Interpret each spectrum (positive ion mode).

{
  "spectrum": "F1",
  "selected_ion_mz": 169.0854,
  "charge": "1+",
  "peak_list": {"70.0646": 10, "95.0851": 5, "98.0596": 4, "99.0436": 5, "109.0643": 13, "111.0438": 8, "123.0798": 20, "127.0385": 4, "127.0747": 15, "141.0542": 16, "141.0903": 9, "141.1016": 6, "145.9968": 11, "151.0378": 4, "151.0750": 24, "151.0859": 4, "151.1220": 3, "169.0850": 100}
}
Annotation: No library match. Formula: undetermined. Neutral losses: H2O to 151.0750, C2H4 to 141.0542, C2H2O to 127.0747, CH2O2 to 123.0798. Low-mass fragments fit 151.0750 C9H11O2+, 141.0903 C8H13O2+, 141.0542 C7H9O3+, 127.0747 C7H11O2+, 127.0385 C6H7O3+, 123.0798 C8H11O+, 111.0438 C6H7O2+, 109.0643 C7H9O+, 99.0436 C5H7O2+, 98.0596 C5H8NO+, 95.0851 C7H11+. Retention 1.0 min.

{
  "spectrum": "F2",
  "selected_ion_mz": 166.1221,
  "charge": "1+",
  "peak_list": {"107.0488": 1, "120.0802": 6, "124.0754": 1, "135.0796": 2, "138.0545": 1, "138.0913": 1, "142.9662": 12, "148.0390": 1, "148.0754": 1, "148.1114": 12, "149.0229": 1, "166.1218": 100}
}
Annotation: Ion formula C10H16NO+; adduct and structure open. Retention 1.2 min.
Peak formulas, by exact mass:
107.0488 C7H7O+
120.0802 C8H10N+
124.0754 C7H10NO+
135.0796 C9H11O+
138.0913 C8H12NO+
148.1114 C10H14N+
166.1218 precursor

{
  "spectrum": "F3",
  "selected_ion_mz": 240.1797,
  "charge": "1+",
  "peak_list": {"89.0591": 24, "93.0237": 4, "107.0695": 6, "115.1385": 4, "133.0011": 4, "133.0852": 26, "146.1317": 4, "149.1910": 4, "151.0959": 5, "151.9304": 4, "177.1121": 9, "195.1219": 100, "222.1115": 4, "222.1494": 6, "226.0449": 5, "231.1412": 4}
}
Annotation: [M+NH4]+ of C10H22O5, probably 3,6,9,12-Tetraoxatetradecan-1-ol, CCOCCOCCOCCOCCO. Likely class: Organooxygen compounds. Retention 1.6 min.
Chance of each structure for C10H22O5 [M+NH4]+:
3,6,9,12-Tetraoxatetradecan-1-ol, CCOCCOCCOCCOCCO (0.71)
none of these (0.29)
Peak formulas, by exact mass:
89.0591 C4H9O2+
107.0695 C4H11O3+ from *OCCOCCO
151.0959 C6H15O4+ from *OCCOCCOCCO
177.1121 C8H17O4+
195.1219 C8H19O5+

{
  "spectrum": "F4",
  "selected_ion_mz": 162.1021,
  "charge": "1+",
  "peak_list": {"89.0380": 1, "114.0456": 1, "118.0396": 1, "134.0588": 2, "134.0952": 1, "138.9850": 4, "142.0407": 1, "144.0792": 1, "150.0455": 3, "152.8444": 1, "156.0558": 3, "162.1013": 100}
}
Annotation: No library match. Formula: undetermined. Low-mass fragments fit 118.0396 C6H4N3+, 89.0380 C7H5+. Retention 1.4 min.

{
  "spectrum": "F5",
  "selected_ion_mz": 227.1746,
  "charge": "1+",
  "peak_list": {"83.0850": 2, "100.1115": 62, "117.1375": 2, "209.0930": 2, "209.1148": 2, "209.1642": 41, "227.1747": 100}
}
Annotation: Likely formula C12H22N2O2 ([M+H]+, ion C12H23N2O2+). Retention 1.2 min.
Chance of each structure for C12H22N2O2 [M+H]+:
1,8-diazacyclotetradecane-2,7-dione, O=C1CCCCC(=O)NCCCCCCN1 (0.37)
none of these (0.63)
Peak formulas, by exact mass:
100.1115 C6H14N+
209.1642 C12H21N2O+
227.1747 precursor

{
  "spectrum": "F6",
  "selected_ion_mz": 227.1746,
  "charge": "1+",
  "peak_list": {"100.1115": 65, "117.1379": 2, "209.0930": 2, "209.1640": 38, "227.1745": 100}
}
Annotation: Likely formula C12H22N2O2 ([M+H]+, ion C12H23N2O2+). Retention 1.2 min.
Chance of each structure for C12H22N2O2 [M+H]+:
1,8-diazacyclotetradecane-2,7-dione, O=C1CCCCC(=O)NCCCCCCN1 (0.37)
none of these (0.63)
Peak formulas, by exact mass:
100.1115 C6H14N+
209.1640 C12H21N2O+
227.1745 precursor

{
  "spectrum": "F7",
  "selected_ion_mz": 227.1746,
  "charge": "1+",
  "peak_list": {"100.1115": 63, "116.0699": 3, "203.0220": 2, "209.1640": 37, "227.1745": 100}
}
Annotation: Likely formula C12H22N2O2 ([M+H]+, ion C12H23N2O2+). Retention 1.5 min.
Chance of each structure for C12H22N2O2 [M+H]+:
1,8-diazacyclotetradecane-2,7-dione, O=C1CCCCC(=O)NCCCCCCN1 (0.37)
none of these (0.63)
Peak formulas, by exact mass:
100.1115 C6H14N+
116.0699 C5H10NO2+
209.1640 C12H21N2O+
227.1745 precursor

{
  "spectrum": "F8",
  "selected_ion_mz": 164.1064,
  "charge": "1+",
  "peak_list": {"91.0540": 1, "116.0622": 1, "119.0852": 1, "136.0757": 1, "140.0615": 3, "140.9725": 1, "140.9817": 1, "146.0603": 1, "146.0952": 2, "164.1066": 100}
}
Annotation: Likely formula C10H13NO ([M+H]+, ion C10H14NO+). Retention 1.0 min.

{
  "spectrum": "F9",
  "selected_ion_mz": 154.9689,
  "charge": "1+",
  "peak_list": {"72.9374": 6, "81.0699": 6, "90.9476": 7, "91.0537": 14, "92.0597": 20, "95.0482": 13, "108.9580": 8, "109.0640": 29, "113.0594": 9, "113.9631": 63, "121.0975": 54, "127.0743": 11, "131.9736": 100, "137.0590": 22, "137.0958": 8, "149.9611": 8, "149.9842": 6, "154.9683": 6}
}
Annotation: Likely inorganic or metal-containing ion. Retention 1.3 min.

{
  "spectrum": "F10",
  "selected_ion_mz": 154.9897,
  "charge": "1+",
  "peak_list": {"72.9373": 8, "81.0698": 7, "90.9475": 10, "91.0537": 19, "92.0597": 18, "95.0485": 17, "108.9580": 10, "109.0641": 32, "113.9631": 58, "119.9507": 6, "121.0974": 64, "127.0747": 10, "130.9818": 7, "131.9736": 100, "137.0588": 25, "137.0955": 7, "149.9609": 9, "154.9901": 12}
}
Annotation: Reads as iron adduct ion (FeC4H7N2O+). Retention 1.3 min.

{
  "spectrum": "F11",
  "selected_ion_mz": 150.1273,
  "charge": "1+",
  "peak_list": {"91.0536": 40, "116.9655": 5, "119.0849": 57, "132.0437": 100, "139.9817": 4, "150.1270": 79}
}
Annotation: Ion formula C10H16N+; adduct and structure open. Retention 1.5 min.

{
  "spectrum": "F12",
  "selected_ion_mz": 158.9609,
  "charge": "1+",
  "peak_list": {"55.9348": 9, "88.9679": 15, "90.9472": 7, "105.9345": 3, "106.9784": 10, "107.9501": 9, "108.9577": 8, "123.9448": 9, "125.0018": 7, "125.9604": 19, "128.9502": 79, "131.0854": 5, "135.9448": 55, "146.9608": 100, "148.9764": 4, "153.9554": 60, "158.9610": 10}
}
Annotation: Likely inorganic or metal-containing ion. Retention 1.2 min.

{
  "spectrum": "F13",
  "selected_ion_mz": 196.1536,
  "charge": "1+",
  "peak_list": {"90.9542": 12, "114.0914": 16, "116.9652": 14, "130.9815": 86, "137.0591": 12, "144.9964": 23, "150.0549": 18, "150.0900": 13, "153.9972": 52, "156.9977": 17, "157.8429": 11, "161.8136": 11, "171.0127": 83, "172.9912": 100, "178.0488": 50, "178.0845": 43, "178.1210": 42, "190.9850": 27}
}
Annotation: Tentative composition C8H22NO4+. This ion alone may not settle the call. Retention 1.0 min.

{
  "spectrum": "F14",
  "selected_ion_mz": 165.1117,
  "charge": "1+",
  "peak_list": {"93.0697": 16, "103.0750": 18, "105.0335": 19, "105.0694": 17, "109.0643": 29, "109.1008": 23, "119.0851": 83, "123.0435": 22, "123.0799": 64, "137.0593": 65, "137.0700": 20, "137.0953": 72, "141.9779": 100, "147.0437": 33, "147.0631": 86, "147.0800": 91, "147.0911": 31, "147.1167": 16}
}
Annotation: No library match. Formula: undetermined. Low-mass fragments fit 103.0750 C5H11O2+. Retention 1.8 min.

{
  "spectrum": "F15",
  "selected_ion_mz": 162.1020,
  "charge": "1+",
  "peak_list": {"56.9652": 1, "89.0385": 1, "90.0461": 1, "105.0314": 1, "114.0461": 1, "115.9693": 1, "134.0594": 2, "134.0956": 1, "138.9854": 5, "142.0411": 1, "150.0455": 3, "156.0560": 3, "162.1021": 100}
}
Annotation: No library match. Formula: undetermined. Low-mass fragments fit 134.0956 C9H12N+, 89.0385 C7H5+. Retention 1.3 min.

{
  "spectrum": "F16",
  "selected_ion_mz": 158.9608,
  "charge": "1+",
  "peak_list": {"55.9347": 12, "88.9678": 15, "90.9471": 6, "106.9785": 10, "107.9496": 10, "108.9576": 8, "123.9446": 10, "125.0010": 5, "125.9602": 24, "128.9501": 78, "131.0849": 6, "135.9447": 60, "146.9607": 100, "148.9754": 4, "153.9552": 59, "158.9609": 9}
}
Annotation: Likely inorganic or metal-containing ion. Retention 1.6 min.

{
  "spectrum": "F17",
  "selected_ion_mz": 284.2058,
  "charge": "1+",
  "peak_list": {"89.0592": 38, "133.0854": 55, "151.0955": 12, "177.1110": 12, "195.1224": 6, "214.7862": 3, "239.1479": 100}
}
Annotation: [M+NH4]+ of C12H26O6; best candidate, uncertain: 3,6,9,12,15-Pentaoxaheptadecan-1-ol, CCOCCOCCOCCOCCOCCO. Likely class: Organooxygen compounds. Retention 2.0 min.
Chance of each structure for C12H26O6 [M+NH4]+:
3,6,9,12,15-Pentaoxaheptadecan-1-ol, CCOCCOCCOCCOCCOCCO (0.54)
none of these (0.46)
Peak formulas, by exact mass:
89.0592 C4H9O2+
133.0854 C6H13O3+
151.0955 C6H15O4+
195.1224 C8H19O5+
239.1479 C10H23O6+

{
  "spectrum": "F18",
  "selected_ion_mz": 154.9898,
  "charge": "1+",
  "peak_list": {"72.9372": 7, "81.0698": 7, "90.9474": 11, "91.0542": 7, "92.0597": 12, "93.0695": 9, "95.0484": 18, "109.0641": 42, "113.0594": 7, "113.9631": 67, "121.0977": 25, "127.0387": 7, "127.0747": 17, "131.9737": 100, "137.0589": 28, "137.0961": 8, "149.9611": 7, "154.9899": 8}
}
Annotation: Reads as iron adduct ion (FeC4H7N2O+). Retention 1.7 min.

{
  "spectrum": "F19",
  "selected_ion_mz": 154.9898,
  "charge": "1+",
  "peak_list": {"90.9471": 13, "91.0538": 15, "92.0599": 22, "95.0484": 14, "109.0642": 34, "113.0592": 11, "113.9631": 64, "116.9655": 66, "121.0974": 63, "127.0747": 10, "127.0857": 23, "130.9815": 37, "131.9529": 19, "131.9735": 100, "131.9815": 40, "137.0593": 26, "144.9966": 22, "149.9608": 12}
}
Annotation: Reads as iron adduct ion (FeC4H7N2O+). Retention 0.9 min.

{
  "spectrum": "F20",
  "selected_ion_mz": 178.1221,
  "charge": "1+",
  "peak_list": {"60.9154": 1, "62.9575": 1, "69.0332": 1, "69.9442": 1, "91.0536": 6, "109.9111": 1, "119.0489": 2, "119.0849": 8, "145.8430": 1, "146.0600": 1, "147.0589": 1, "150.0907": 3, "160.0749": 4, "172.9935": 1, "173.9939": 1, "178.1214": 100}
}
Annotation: Ion formula C11H16NO+; adduct and structure open. This scan alone may not settle the call. Retention 1.4 min.
Peak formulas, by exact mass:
69.0332 C4H5O+
91.0536 C7H7+
119.0489 C8H7O+
119.0849 C9H11+
150.0907 C9H12NO+
178.1214 precursor

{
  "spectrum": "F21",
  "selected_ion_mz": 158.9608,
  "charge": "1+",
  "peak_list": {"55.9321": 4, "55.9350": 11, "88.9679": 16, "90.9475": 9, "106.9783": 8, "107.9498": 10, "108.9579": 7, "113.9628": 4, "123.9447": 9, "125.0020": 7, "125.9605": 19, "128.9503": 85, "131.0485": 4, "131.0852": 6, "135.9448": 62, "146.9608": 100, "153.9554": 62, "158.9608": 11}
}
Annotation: Likely inorganic or metal-containing ion. Retention 1.4 min.

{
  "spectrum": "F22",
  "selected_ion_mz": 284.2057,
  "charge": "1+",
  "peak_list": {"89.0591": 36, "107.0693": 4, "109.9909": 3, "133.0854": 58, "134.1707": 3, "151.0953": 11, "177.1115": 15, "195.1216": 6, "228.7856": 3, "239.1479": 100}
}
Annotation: [M+NH4]+ of C12H26O6; best candidate, uncertain: 3,6,9,12,15-Pentaoxaheptadecan-1-ol, CCOCCOCCOCCOCCOCCO. Likely class: Organooxygen compounds. Retention 1.9 min.
Chance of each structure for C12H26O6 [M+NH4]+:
3,6,9,12,15-Pentaoxaheptadecan-1-ol, CCOCCOCCOCCOCCOCCO (0.54)
none of these (0.46)
Peak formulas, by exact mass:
89.0591 C4H9O2+
133.0854 C6H13O3+
151.0953 C6H15O4+
195.1216 C8H19O5+
239.1479 C10H23O6+

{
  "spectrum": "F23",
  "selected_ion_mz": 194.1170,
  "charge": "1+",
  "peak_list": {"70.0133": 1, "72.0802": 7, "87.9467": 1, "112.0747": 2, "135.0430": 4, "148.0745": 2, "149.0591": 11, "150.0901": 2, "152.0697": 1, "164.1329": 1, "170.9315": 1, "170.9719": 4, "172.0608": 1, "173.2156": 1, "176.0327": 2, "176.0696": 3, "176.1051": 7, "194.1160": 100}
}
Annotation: Ion formula C11H16NO2+; adduct and structure open. This scan alone may not settle the call. Retention 1.1 min.
Peak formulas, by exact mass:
72.0802 C4H10N+
112.0747 C6H10NO+
135.0430 C8H7O2+
148.0745 C9H10NO+
149.0591 C9H9O2+
150.0901 C9H12NO+
152.0697 C8H10NO2+
194.1160 precursor

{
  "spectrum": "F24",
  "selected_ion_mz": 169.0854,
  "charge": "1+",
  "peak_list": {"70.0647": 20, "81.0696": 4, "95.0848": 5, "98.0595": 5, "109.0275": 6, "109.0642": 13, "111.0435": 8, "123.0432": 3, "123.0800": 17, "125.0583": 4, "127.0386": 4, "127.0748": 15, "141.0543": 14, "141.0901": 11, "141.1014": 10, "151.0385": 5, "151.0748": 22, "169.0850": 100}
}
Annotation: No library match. Formula: undetermined. Neutral losses: H2O to 151.0748, C2H4 to 141.0543, C2H2O to 127.0748, CH2O2 to 123.0800. Low-mass fragments fit 151.0748 C9H11O2+, 141.0901 C8H13O2+, 141.0543 C7H9O3+, 127.0748 C7H11O2+, 127.0386 C6H7O3+, 123.0800 C8H11O+, 123.0432 C7H7O2+, 111.0435 C6H7O2+, 109.0642 C7H9O+, 109.0275 C6H5O2+, 98.0595 C5H8NO+, 95.0848 C7H11+, 81.0696 C6H9+. Retention 1.3 min.

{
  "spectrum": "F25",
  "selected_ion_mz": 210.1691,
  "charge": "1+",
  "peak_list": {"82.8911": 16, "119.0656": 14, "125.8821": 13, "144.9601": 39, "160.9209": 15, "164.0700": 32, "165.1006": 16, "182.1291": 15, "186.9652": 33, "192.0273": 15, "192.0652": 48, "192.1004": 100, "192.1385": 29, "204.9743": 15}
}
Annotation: Tentative composition C9H24NO4+. This ion alone may not settle the call. Retention 1.9 min.

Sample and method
Source given for the study: environmental samples
Acquired on: LTQ Orbitrap Elite
Sample: site: Border Field; setting: coastal air; material: aerosol; method: LC-MS/MS positive mode, LTQ Orbitrap Elite; latitude and longitude as deposited: 32.54 N, 117.12 W
Data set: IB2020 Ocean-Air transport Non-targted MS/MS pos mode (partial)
